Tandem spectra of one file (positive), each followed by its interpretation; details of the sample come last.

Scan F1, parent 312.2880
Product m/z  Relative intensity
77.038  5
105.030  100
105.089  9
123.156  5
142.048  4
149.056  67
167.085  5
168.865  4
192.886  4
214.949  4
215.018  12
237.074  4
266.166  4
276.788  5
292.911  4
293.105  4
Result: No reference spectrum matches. No confident formula. By mass alone: 105.089 C5H13O2+, 77.038 C6H5+. Observed at 1.6 min.

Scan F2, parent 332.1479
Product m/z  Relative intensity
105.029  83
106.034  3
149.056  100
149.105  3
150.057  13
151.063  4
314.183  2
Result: Ion formula probably C18H22NO5+. Another ion of the same compound would help confirm this. Much of the strong signal is not assigned to this ion. Observed at 1.6 min.

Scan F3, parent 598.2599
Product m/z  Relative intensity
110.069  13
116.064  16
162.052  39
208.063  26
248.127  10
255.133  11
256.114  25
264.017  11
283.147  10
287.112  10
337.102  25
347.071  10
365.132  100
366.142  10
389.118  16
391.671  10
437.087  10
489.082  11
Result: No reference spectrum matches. No confident formula. Observed at 2.9 min.

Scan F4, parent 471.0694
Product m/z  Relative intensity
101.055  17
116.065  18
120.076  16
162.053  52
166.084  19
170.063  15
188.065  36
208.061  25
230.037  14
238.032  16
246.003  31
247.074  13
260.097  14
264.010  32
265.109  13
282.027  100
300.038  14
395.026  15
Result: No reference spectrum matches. Ranked ion formulas (unconfirmed): C18H19N2O11S+ (score 0.32, explains 92%). Observed at 2.9 min.

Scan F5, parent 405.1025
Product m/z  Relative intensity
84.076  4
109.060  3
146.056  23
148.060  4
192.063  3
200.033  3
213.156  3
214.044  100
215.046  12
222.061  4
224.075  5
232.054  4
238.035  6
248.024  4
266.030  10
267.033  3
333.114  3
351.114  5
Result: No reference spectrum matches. Ranked ion formulas (unconfirmed): C17H17N4O8+ (score 0.19, explains 85%). Observed at 3.2 min.

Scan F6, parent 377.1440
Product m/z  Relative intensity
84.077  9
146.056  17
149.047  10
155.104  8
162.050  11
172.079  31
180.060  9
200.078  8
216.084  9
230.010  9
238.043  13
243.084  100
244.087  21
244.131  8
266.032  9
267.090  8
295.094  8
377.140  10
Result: Tentatively Riboflavin, Cc1cc2nc3c(=O)[nH]c(=O)nc-3n(CC(O)C(O)C(O)CO)c2cc1C (C17H20N4O6, [M+H]+). Likely class: Pteridines and derivatives. Observed at 3.2 min.
Annotated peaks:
377.140: precursor
244.131: C15H18NO2+
238.043: C9H8N3O5+
216.084: C9H14NO5+
200.078: C11H10N3O+
180.060: C4H10N3O5+
155.104: C9H15O2+
Possible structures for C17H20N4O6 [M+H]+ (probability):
0.64 Riboflavin, Cc1cc2nc3c(=O)[nH]c(=O)nc-3n(CC(O)C(O)C(O)CO)c2cc1C
0.08 Cc1cc2nc(-c3nnco3)c(=O)n(CC(O)C(O)C(O)CO)c2cc1C
0.06 Cc1cc2nc3[nH]c(=O)n(CC(O)C(O)C(O)CO)c(=O)c3nc2cc1C
0.05 Cc1cccc2c1nc1c(=O)n(C)c(=O)nc-1n2CC(O)C(O)C(O)CO
0.04 Cc1cc2nc3c(=O)[nH]c(=O)[nH]c3nc2cc1CCC(O)C(O)C(O)CO
0.13 something else

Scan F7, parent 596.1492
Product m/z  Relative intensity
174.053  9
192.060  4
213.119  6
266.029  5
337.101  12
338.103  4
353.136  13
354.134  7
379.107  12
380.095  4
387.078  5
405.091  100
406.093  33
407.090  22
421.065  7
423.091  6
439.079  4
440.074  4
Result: Ion formula probably C29H24F6NO6+. Observed at 3.2 min.
Possible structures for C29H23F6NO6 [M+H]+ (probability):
0.22 O=C(O)C1C2Cc3cc(OCc4cc(-c5c(F)cc(OCCC6(O)COC6)cc5F)c(C(F)(F)F)cc4F)ncc3C21
0.12 O=C(O)C1C2CC1c1cc(OCc3cc(-c4c(F)cc(OCCC5(O)COC5)cc4F)c(C(F)(F)F)cc3F)ncc12
0.66 something else

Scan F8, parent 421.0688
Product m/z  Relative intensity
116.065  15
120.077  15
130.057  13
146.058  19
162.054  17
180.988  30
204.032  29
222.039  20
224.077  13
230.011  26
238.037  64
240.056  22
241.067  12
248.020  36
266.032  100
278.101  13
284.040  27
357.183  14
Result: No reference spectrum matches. Ranked ion formulas (unconfirmed): C18H17N2O8S+ (score 0.27, explains 84%). Observed at 3.2 min.

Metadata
Organism or sample type: Mus musculus
Mass spectrometer: maXis
Strain: C57BL/6NHsd
Material: feces
Study: Letrozole Treated Mice Fecal Metabolome
